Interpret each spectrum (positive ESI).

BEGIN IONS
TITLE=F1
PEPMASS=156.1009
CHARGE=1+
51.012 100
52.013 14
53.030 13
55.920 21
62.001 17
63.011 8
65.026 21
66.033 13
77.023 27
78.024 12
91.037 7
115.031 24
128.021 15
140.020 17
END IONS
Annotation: Tentative composition C8H14NO2+. A better scan would help confirm this. Much of the strong signal is not assigned to this ion. tR 1.0 min.

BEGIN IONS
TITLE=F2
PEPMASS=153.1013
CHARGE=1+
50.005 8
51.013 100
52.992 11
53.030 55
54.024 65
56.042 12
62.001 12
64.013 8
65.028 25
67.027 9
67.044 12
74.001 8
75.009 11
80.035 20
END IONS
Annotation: Tentative composition C8H13N2O+. This ion alone may not settle the call. Much of the strong signal is not assigned to this ion. tR 1.0 min.

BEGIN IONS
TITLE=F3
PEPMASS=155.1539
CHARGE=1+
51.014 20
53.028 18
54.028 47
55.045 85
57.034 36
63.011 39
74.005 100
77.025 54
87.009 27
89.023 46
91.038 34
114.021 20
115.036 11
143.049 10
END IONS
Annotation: The ion is C9H19N2+. A better scan would help confirm this. Much of the strong signal is not assigned to this ion. tR 1.0 min.

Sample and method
Species: Antarctic bacteria
Acquired on: Agilent QTOF
Medium: M2
Title: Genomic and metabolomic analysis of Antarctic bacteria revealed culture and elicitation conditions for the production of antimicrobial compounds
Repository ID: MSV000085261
